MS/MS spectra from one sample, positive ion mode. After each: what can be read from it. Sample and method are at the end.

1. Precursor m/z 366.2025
69.0703 [3] 70.0655 [8] [C4H8N+] 72.0811 [6] [C4H10N+] 84.0810 [12] [C5H10N+] 86.0966 [100] [C5H12N+] 87.0999 [5] 120.0811 [26] [C8H10N+] 129.1024 [5] [C6H13N2O+] 136.0762 [10] [C8H10NO+] 157.1338 [84] [C8H17N2O+] 158.1373 [7] 165.0547 [5] [C9H9O3+] 182.0818 [15] [C9H12NO3+ (loss of C9H16N2O2)] 185.1289 [21] [C9H17N2O2+ (loss of C9H11NO3)] 218.7643 [3] 233.1652 [12] [C14H21N2O+ (loss of C4H7NO4)] 253.1181 [4] [C12H17N2O4+ (loss of C6H11NO)] 254.1115 [6]
Result: [M+H]+ of C18H27N3O5; a weak lead is Ala-Ile-Tyr, CCC(C)C(NC(=O)C(C)N)C(=O)NC(Cc1ccc(O)cc1)C(=O)O or something close to it. Likely class: Polypeptides. Confidence 0.53. tR 129 s.
Possible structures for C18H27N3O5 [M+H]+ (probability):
  Ile-Ala-Tyr, CCC(C)C(N)C(=O)NC(C)C(=O)NC(Cc1ccc(O)cc1)C(=O)O, p=0.17
  Ala-Ile-Tyr, CCC(C)C(NC(=O)C(C)N)C(=O)NC(Cc1ccc(O)cc1)C(=O)O, p=0.10
  Leu-Ala-Tyr, CC(C)CC(N)C(=O)NC(C)C(=O)NC(Cc1ccc(O)cc1)C(=O)O, p=0.06
  other, p=0.67

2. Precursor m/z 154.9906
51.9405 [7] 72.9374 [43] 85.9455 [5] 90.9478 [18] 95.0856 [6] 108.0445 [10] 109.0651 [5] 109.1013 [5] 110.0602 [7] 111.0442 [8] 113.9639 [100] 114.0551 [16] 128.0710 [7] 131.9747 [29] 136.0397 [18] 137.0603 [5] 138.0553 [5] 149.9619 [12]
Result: Reads as iron adduct ion (FeC4H7N2O+). Confidence 0.97. tR 130 s.

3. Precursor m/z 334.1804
69.0703 [4] 70.0655 [15] [C4H8N+] 72.0811 [6] [C4H10N+] 84.0810 [13] [C5H10N+] 86.0966 [100] [C5H12N+] 87.0999 [7] 104.0528 [7] [C4H10NS+] 116.0708 [5] [C5H10NO2+] 120.0810 [32] [C8H10N+] 150.0585 [17] [C5H12NO2S+ (loss of C9H16N2O2)] 157.1338 [61] [C8H17N2O+ (loss of C6H11NO3S)] 158.1368 [4] 185.1289 [21] [C9H17N2O2+ (loss of C5H11NO2S)] 195.0661 [6] 203.1216 [4] [C9H19N2OS+ (loss of C5H9NO3)] 223.1082 [6] [C11H15N2O3+ (loss of C3H13NOS)] 233.1652 [9] [C14H21N2O+ (loss of H7NO3S)] 255.0996 [5]
Result: [M+H]+ of C14H27N3O4S; a weak lead is Ala-Leu-Met, CSCCC(NC(=O)C(CC(C)C)NC(=O)C(C)N)C(=O)O or something close to it. Confidence 0.51. tR 131 s.
Possible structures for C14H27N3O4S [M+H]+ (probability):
  Ala-Leu-Met, CSCCC(NC(=O)C(CC(C)C)NC(=O)C(C)N)C(=O)O, p=0.20
  Ala-Ile-Met, CCC(C)C(NC(=O)C(C)N)C(=O)NC(CCSC)C(=O)O, p=0.12
  other, p=0.68

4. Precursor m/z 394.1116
70.0655 [24] [C4H8N+] 72.0812 [20] [C4H10N+] 84.0810 [22] [C5H10N+] 86.0966 [79] [C5H12N+] 116.0708 [14] [C5H10NO2+] 120.0810 [43] [C8H10N+] 129.1026 [20] 136.0763 [13] [C8H10NO+] 137.0795 [10] 149.0236 [14] [C8H5O3+] 187.1443 [30] 215.1393 [18] 233.1655 [10] 275.0412 [12] [C10H11O9+ (loss of C6H10NNa)] 334.0902 [16] [C14H17NNaO7+ (loss of C2H4O2)] 335.0614 [32] [C13H14NNaO8+•] 376.1006 [15] [C16H19NNaO8+ (loss of H2O)] 394.1110 [100] [precursor]
Result: Tentative composition C16H21NNaO9+. This ion alone may not settle the call. Confidence 0.73. tR 133 s.

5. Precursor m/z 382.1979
70.0655 [12] [C4H8N+] 72.0811 [7] [C4H10N+] 84.0809 [14] [C5H10N+] 86.0966 [41] [C5H12N+] 87.0554 [8] [C3H7N2O+] 110.0716 [15] [C5H8N3+] 116.0709 [7] [C5H10NO2+] 128.1072 [6] [C7H14NO+] 129.1025 [5] [C6H13N2O+] 130.0866 [4] [C6H12NO2+] 136.0761 [13] [C8H10NO+] 165.0551 [6] [C9H9O3+] 173.1288 [100] [C8H17N2O2+] 174.1324 [8] 182.0818 [13] [C9H12NO3+] 201.1238 [16] [C9H17N2O3+ (loss of C9H11NO3)] 251.1506 [6] 252.1023 [4]
Result: C18H28N3O6+; most likely C18H27N3O6 as [M+H]+. No structure assigned. Likely class: Polypeptides. Confidence 1.00. tR 134 s.
Possible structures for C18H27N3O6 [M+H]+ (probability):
  Ser-Leu-Tyr, CC(C)CC(NC(=O)C(N)CO)C(=O)NC(Cc1ccc(O)cc1)C(=O)O, p=0.30
  Ser-Ile-Tyr, CCC(C)C(NC(=O)C(N)CO)C(=O)NC(Cc1ccc(O)cc1)C(=O)O, p=0.12
  other, p=0.58

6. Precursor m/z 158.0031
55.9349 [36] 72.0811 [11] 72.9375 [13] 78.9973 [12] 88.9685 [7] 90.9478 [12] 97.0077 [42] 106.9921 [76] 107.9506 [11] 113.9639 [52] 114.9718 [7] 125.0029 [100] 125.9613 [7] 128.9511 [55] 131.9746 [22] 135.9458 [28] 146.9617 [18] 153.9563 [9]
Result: Reads as iron adduct ion (FeC5H10O2+). This scan alone may not settle the call. Confidence 0.90. tR 136 s.

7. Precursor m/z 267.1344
60.0449 [11] [C2H6NO+] 70.0655 [9] [C4H8N+ (loss of C9H11NO4)] 82.0654 [14] [C5H8N+ (loss of C8H11NO4)] 84.0810 [13] [C5H10N+ (loss of C8H9NO4)] 86.0966 [14] [C5H12N+ (loss of C8H7NO4)] 105.0701 [8] [C8H9+ (loss of C5H10N2O4)] 120.0812 [34] [C8H10N+ (loss of C5H9NO4)] 146.0967 [24] [C10H12N+ (loss of C3H7NO4)] 148.1125 [100] [C10H14N+ (loss of C3H5NO4)] 149.1158 [12] 150.0554 [10] [C8H8NO2+ (loss of C5H11NO2)] 154.0840 [12] 163.1231 [17] [C10H15N2+ (loss of C3H4O4)] 180.1023 [32] [C10H14NO2+ (loss of C3H5NO2)] 191.1181 [11] [C11H15N2O+ (loss of C2H4O3)] 192.1023 [33] [C11H14NO2+ (loss of C2H5NO2)] 206.1181 [11] [C12H16NO2+ (loss of CH3NO2)] 267.1337 [8] [precursor]
Result: Tentative composition C13H19N2O4+. Confidence 0.66. tR 136 s.

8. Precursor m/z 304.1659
70.0654 [8] [C4H8N+] 72.0811 [33] [C4H10N+] 86.0966 [16] [C5H12N+] 90.9767 [7] 110.0716 [7] [C5H8N3+ (loss of C11H14O3)] 116.0708 [12] [C5H10NO2+ (loss of C11H12N2O)] 130.0655 [19] [C9H8N+ (loss of C7H14N2O3)] 132.0812 [30] [C9H10N+ (loss of C7H12N2O3)] 144.0811 [41] [C10H10N+ (loss of C6H12N2O3)] 144.1022 [9] [C7H14NO2+ (loss of C9H8N2O)] 159.0918 [100] [C10H11N2+ (loss of C6H11NO3)] 160.0952 [13] 170.0602 [27] [C11H8NO+ (loss of C5H14N2O2)] 188.0708 [13] [C11H10NO2+ (loss of C5H12N2O)] 205.0976 [11] [C11H13N2O2+ (loss of C5H9NO)] 287.1392 [63] [C16H19N2O3+ (loss of NH3)] 288.1419 [13] 304.1662 [10] [precursor]
Result: [M+H]+ of C16H21N3O3; probably Val-trp, CC(C)C(N)C(=O)NC(Cc1c[nH]c2ccccc12)C(=O)O or a near isomer. Likely class: Carboxylic acids and derivatives. Confidence 0.72. tR 138 s.
Possible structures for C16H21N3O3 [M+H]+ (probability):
  Val-trp, CC(C)C(N)C(=O)NC(Cc1c[nH]c2ccccc12)C(=O)O, p=0.72
  tryptophylvaline, CC(C)C(NC(=O)C(N)Cc1c[nH]c2ccccc12)C(=O)O, p=0.04
  2-(2-aminopentanoylamino)-3-(1H-indol-3-yl)propanoic acid, CCCC(N)C(=O)NC(Cc1c[nH]c2ccccc12)C(=O)O, p=0.03
  other, p=0.21

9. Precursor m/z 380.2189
70.0655 [18] [C4H8N+] 72.0811 [33] [C4H10N+] 84.0808 [21] [C5H10N+] 86.0965 [89] [C5H12N+] 87.0555 [16] [C3H7N2O+] 110.0715 [12] [C5H8N3+] 116.0710 [17] [C5H10NO2+] 120.0811 [75] [C8H10N+] 121.0845 [11] 136.0761 [91] [C8H10NO+] 139.0395 [16] [C7H7O3+] 178.0867 [12] [C10H12NO2+] 181.0500 [14] [C9H9O4+ (loss of C10H21N3O)] 223.1079 [100] [C11H15N2O3+ (loss of C8H15NO2)] 233.1647 [35] [C14H21N2O+ (loss of C5H9NO4)] 235.1443 [37] [C13H19N2O2+ (loss of C6H11NO3)] 251.1030 [11] [C12H15N2O4+ (loss of C7H15NO)] 263.1392 [11] [C14H19N2O3+ (loss of C5H11NO2)]
Result: [M+H]+ of C19H29N3O5; a weak lead is Leu-Thr-Phe, CC(C)CC(N)C(=O)NC(C(=O)NC(Cc1ccccc1)C(=O)O)C(C)O or something close to it. Confidence 0.51. tR 138 s.

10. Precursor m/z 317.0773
70.0656 [11] 72.0811 [6] 84.0809 [6] 86.0966 [17] 108.0446 [3] [C6H6NO+] 110.0715 [3] 114.0666 [3] 116.0709 [5] 120.0811 [8] 136.0399 [13] [C7H6NO2+ (loss of C8H7NO4)] 136.0761 [4] 147.1129 [3] 158.1177 [10] 159.1135 [4] 281.0559 [16] [C15H9N2O4+ (loss of 2 H2O)] 299.0665 [46] [C15H11N2O5+ (loss of H2O)] 300.0696 [7] 317.0771 [100] [precursor]
Result: C15H13N2O6+; most likely C15H12N2O6 as [M+H]+. No structure assigned. Likely class: Benzene and substituted derivatives. This scan alone may not settle the call. Confidence 0.92. tR 139 s.

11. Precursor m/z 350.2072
70.0655 [32] [C4H8N+] 72.0812 [14] [C4H10N+] 84.0810 [25] [C5H10N+] 86.0966 [92] [C5H12N+] 116.0710 [12] [C5H10NO2+] 120.0811 [100] [C8H10N+] 136.0759 [20] [C8H10NO+] 140.0685 [12] 142.9390 [20] 143.0818 [36] [C6H11N2O2+] 191.0853 [15] [C15H11+ (loss of C3H17N3O4)] 193.0977 [27] [C10H13N2O2+ (loss of C8H15NO2)] 207.1133 [63] [C11H15N2O2+ (loss of C7H13NO2)] 233.1650 [37] [C14H21N2O+ (loss of C4H7NO3)] 237.1232 [17] [C12H17N2O3+ (loss of C6H11NO)] 253.1523 [16] 271.0915 [14] 350.2062 [15] [precursor]
Result: [M+H]+ of C18H27N3O4; a weak lead is Leu-Ala-Phe, CC(C)CC(N)C(=O)NC(C)C(=O)NC(Cc1ccccc1)C(=O)O or something close to it. This scan alone may not settle the call. Confidence 0.51. tR 139 s.

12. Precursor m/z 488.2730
70.0655 [20] [C4H8N+] 72.0811 [49] [C4H10N+] 84.0446 [7] [C4H6NO+] 84.0809 [29] [C5H10N+] 86.0966 [100] [C5H12N+] 87.0999 [6] 91.8901 [6] 102.0549 [6] [C4H8NO2+] 110.0717 [5] [C5H8N3+] 116.0709 [7] [C5H10NO2+] 120.0658 [6] [C4H10NO3+] 129.1026 [22] [C6H13N2O+] 157.0974 [6] [C7H13N2O2+] 178.0504 [6] [C9H8NO3+] 199.1812 [5] [C11H23N2O+] 215.1391 [10] [C10H19N2O3+] 243.1339 [10] [C11H19N2O4+] 278.9654 [5]
Result: Tentative composition C21H38N5O8+. Confidence 0.66. tR 140 s.

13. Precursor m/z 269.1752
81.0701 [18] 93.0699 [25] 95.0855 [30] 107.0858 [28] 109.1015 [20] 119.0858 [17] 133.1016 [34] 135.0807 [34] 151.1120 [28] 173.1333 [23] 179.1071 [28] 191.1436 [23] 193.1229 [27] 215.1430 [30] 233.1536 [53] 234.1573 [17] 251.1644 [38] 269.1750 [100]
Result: Mass differences fit H2O to 251.1644, 2 H2O to 233.1536, 3 H2O to 215.1430. Small ions: 151.1120 C10H15O+, 135.0807 C9H11O+, 133.1016 C10H13+, 119.0858 C9H11+, 109.1015 C8H13+, 107.0858 C8H11+, 95.0855 C7H11+, 93.0699 C7H9+, 81.0701 C6H9+. Formula: undetermined. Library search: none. tR 140 s.

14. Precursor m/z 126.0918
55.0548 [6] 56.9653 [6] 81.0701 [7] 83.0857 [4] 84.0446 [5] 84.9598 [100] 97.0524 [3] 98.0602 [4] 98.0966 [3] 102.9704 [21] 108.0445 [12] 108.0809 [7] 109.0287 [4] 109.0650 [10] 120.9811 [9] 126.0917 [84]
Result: Composition C7H12NO+; not identified further. Some main peaks are unassigned, so the spectrum may be mixed. tR 141 s.

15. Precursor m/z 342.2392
70.0654 [16] [C4H8N+] 72.0811 [5] [C4H10N+] 84.0809 [8] [C5H10N+] 86.0966 [100] [C5H12N+] 87.0998 [5] 89.0598 [4] 116.0708 [81] [C5H10NO2+] 117.0742 [6] 120.0810 [4] [C8H10N+] 136.0762 [6] [C8H10NO+] 188.1073 [3] 199.1810 [43] [C11H23N2O+ (loss of C6H9NO3)] 200.1844 [4] 227.1757 [16] [C12H23N2O2+ (loss of C5H9NO2)] 228.1788 [4] 229.1547 [4] 297.1964 [4] 301.0728 [4]
Result: [M+H]+ of C17H31N3O4; a weak lead is Ile-Ile-Pro, CCC(C)C(N)C(=O)NC(C(=O)N1CCCC1C(=O)O)C(C)CC or something close to it. Likely class: Carboxylic acids and derivatives. Confidence 0.52. tR 142 s.
Possible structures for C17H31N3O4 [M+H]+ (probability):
  Ile-Ile-Pro, CCC(C)C(N)C(=O)NC(C(=O)N1CCCC1C(=O)O)C(C)CC, p=0.25
  Ile-Leu-Pro, CCC(C)C(N)C(=O)NC(CC(C)C)C(=O)N1CCCC1C(=O)O, p=0.08
  Leu-Ile-Pro, CCC(C)C(NC(=O)C(N)CC(C)C)C(=O)N1CCCC1C(=O)O, p=0.05
  Leu-Leu-Pro, CC(C)CC(N)C(=O)NC(CC(C)C)C(=O)N1CCCC1C(=O)O, p=0.05
  other, p=0.57

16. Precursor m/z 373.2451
70.0655 [9] [C4H8N+] 72.0811 [18] [C4H10N+] 83.0606 [8] [C4H7N2+] 84.0445 [11] [C4H6NO+] 84.0810 [12] [C5H10N+] 86.0966 [100] [C5H12N+] 101.0711 [9] [C4H9N2O+] 116.0708 [8] [C5H10NO2+] 129.0660 [23] [C5H9N2O2+] 129.1026 [7] [C6H13N2O+] 132.1023 [57] [C6H14NO2+] 196.1451 [49] [C10H18N3O+ (loss of C7H15NO4)] 197.1291 [37] [C10H17N2O2+ (loss of C7H16N2O3)] 214.1553 [23] [C10H20N3O2+ (loss of C7H13NO3)] 224.1396 [13] [C11H18N3O2+ (loss of C6H15NO3)] 242.1497 [8] [C11H20N3O3+ (loss of C6H13NO2)] 261.0848 [11] 355.2344 [11] [C17H31N4O4+ (loss of H2O)]
Result: [M+H]+ of C17H32N4O5; a weak lead is Gln-Leu-Ile, CCC(C)C(NC(=O)C(CC(C)C)NC(=O)C(N)CCC(N)=O)C(=O)O or something close to it. Confidence 0.52. tR 142 s.
Possible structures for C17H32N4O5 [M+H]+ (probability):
  Gln-Ile-Leu, CCC(C)C(NC(=O)C(N)CCC(N)=O)C(=O)NC(CC(C)C)C(=O)O, p=0.08
  Gln-Leu-Ile, CCC(C)C(NC(=O)C(CC(C)C)NC(=O)C(N)CCC(N)=O)C(=O)O, p=0.05
  Gln-Leu-Leu, CC(C)CC(NC(=O)C(CC(C)C)NC(=O)C(N)CCC(N)=O)C(=O)O, p=0.05
  other, p=0.82

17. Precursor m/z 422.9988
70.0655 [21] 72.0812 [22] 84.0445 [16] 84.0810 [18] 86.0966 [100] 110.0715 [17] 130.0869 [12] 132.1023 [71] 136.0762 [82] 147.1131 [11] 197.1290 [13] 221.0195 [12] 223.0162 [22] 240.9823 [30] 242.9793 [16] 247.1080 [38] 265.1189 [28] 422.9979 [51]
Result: Small ions: 147.1131 C6H15N2O2+, 136.0762 C8H10NO+, 132.1023 C6H14NO2+, 130.0869 C6H12NO2+, 110.0715 C5H8N3+, 86.0966 C5H12N+, 84.0810 C5H10N+, 84.0445 C4H6NO+, 72.0812 C4H10N+, 70.0655 C4H8N+. Formula candidates: C15H17BrN2NaO4S+, score 0.09. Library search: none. tR 143 s.

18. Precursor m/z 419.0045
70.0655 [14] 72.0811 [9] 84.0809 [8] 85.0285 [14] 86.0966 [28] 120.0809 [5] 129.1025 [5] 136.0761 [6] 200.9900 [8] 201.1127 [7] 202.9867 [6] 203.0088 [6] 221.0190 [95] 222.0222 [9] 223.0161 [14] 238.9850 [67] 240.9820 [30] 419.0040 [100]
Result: Small ions: 136.0761 C8H10NO+, 129.1025 C6H13N2O+, 120.0809 C8H10N+, 86.0966 C5H12N+, 85.0285 C4H5O2+, 84.0809 C5H10N+, 72.0811 C4H10N+, 70.0655 C4H8N+. Formula: undetermined. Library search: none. tR 144 s.

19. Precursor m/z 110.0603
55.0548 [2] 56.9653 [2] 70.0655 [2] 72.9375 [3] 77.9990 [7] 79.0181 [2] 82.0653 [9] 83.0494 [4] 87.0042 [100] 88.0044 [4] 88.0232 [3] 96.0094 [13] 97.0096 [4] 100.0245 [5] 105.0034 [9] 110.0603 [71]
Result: Composition C6H8NO+; not identified further. This scan alone may not settle the call. Some main peaks are unassigned, so the spectrum may be mixed. tR 144 s.

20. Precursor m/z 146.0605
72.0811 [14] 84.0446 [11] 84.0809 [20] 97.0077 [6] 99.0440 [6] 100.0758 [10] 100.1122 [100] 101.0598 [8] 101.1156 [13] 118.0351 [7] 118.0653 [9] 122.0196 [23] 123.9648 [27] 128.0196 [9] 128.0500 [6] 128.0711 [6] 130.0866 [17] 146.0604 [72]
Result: Tentative composition C9H8NO+. This scan alone may not settle the call. Some main peaks are unassigned, so the spectrum may be mixed. tR 145 s.

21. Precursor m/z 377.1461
56.0500 [13] [C3H6N+] 69.0338 [11] [C4H5O+] 70.0655 [22] [C4H8N+] 72.0811 [34] [C4H10N+] 84.0810 [24] [C5H10N+] 86.0965 [45] [C5H12N+] 104.0531 [23] 110.0714 [27] [C5H8N3+] 116.0707 [22] [C5H10NO2+] 120.0810 [15] [C8H10N+] 129.1024 [9] [C6H13N2O+] 130.0865 [11] [C6H12NO2+] 173.1290 [8] 186.1241 [23] [C8H16N3O2+ (loss of C9H5NO4)] 201.0695 [8] 243.0878 [100] [C12H11N4O2+ (loss of C5H10O4)] 244.0915 [8] 377.1461 [92] [precursor]
Result: Tentatively Riboflavin, Cc1cc2nc3c(=O)[nH]c(=O)nc-3n(CC(O)C(O)C(O)CO)c2cc1C (C17H20N4O6, [M+H]+). Likely class: Pteridines and derivatives. Confidence 0.68. tR 146 s.
Possible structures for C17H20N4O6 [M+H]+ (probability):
  Riboflavin, Cc1cc2nc3c(=O)[nH]c(=O)nc-3n(CC(O)C(O)C(O)CO)c2cc1C, p=0.68
  Cc1cccc2c1nc1c(=O)n(C)c(=O)nc-1n2CC(O)C(O)C(O)CO, p=0.06
  Cc1cc2nc3[nH]c(=O)n(CC(O)C(O)C(O)CO)c(=O)c3nc2cc1C, p=0.06
  Cc1cc2nc(-c3nnco3)c(=O)n(CC(O)C(O)C(O)CO)c2cc1C, p=0.06
  other, p=0.14

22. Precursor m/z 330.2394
70.0655 [5] [C4H8N+] 72.0811 [98] [C4H10N+] 73.0845 [5] 84.0809 [6] [C5H10N+] 86.0966 [73] [C5H12N+] 87.0554 [6] [C3H7N2O+] 128.1073 [4] [C7H14NO+] 132.1024 [8] [C6H14NO2+ (loss of C10H18N2O2)] 171.1494 [55] [C9H19N2O+ (loss of C7H13NO3)] 172.1529 [6] 173.1288 [100] [C8H17N2O2+ (loss of C8H15NO2)] 185.1654 [39] [C10H21N2O+ (loss of C6H11NO3)] 186.1690 [6] 199.1447 [22] [C10H19N2O2+ (loss of C6H13NO2)] 201.1239 [18] [C9H17N2O3+ (loss of C7H15NO)] 213.1601 [17] [C11H21N2O2+ (loss of C5H11NO2)] 217.1552 [5] [C10H21N2O3+ (loss of C6H11NO)] 231.1709 [5] [C11H23N2O3+ (loss of C5H9NO)]
Result: [M+H]+ of C16H31N3O4; a weak lead is Val-Val-Ile, CCC(C)C(NC(=O)C(NC(=O)C(N)C(C)C)C(C)C)C(=O)O or something close to it. Confidence 0.52. tR 147 s.
Possible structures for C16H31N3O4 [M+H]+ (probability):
  Val-Val-Ile, CCC(C)C(NC(=O)C(NC(=O)C(N)C(C)C)C(C)C)C(=O)O, p=0.21
  Val-Ile-Val, CCC(C)C(NC(=O)C(N)C(C)C)C(=O)NC(C(=O)O)C(C)C, p=0.13
  other, p=0.66

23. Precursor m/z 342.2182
58.0656 [9] [C3H8N+] 70.0654 [12] [C4H8N+] 84.0809 [100] [C5H10N+] 85.0843 [3] 86.0965 [62] [C5H12N+] 87.1000 [3] 116.0708 [67] [C5H10NO2+] 117.0742 [3] 130.0866 [45] [C6H12NO2+] 131.0899 [3] 199.1810 [30] [C11H23N2O+ (loss of C9H5NO)] 213.1389 [32] [C14H17N2+ (loss of C6H11NO2)] 214.1423 [5] 227.1754 [10] [C12H23N2O2+ (loss of C8H5N)] 265.0864 [7] 297.1126 [8] 297.1958 [4] 342.2179 [28] [precursor]
Result: Tentative composition C20H28N3O2+. This ion alone may not settle the call. Confidence 0.56. tR 147 s.

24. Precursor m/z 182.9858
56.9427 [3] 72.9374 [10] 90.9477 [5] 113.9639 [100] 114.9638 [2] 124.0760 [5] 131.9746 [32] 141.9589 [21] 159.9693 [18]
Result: Reads as inorganic or metal-containing ion. Confidence 0.80. tR 148 s.

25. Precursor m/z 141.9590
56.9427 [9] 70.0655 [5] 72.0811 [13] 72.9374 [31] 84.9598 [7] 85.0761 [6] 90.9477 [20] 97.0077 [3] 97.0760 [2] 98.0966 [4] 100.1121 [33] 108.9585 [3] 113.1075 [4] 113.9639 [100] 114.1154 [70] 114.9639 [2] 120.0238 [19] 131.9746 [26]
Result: Reads as inorganic or metal-containing ion. Confidence 0.80. tR 149 s.

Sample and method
Organism or sample type: Homo sapiens
MS platform: Q Exactive
Preparation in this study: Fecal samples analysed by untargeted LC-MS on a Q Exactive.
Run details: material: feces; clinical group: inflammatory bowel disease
Study: IBD Stool Samples Metabolomics
Accession: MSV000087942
